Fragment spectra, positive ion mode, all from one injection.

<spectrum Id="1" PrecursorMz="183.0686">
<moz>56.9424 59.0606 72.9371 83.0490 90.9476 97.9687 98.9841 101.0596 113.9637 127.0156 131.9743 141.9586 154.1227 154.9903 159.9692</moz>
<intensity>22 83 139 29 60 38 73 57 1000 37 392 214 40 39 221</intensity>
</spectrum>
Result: Ion formula probably C6H15O4S+. This spectrum alone may not be enough to confirm it. Much of the strong signal is not assigned to this ion. It comes off at 328 s.

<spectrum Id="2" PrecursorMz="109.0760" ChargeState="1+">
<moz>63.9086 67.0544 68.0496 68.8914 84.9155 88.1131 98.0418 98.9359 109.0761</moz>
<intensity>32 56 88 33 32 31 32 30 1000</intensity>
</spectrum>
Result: Composition C6H9N2+; not identified further. It comes off at 329 s.

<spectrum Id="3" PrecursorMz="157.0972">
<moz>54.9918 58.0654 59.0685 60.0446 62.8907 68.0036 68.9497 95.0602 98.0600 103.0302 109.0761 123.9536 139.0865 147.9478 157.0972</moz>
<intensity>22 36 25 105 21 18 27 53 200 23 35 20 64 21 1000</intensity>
<assignment>"" "C3H8N+ loss of C4H5NO2" "" "C2H6NO+ loss of C5H7NO" "" "" "" "C5H7N2+ loss of C2H6O2" "C5H8NO+ loss of C2H5NO" "" "C6H9N2+ loss of CH4O2" "" "C7H11N2O+ loss of H2O" "" "precursor"</assignment>
</spectrum>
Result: C7H13N2O2+; most likely C7H12N2O2 as [M+H]+. No structure assigned. Confidence 0.83. It comes off at 329 s.

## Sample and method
Source: Komagataella phaffii
Acquired on: Q Exactive HF
Sample metadata: method: HILIC BEH Amide, positive mode, Q Exactive HF, ddMS2
Dataset: Komagataella phaffii metabolites BEH Amide 10mM HCOONH4 17min
